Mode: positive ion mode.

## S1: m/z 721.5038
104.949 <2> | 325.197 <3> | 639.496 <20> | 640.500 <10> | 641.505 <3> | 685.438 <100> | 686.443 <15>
Ion formula probably C44H70N2O4P+. This ion alone may not settle the call. Much of the strong signal is not assigned to this ion. RT = 487 s

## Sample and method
Organisms in the study include: Paenibacillus peoriae KCTC 3763, Pseudomonas fluorescens
MS platform: impact HD
Sample: material: ground coffee culture extract; extract: 50% methanol in water; time: day 0
Title: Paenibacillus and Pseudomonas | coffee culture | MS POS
Tags: Coffee, Microbial culture
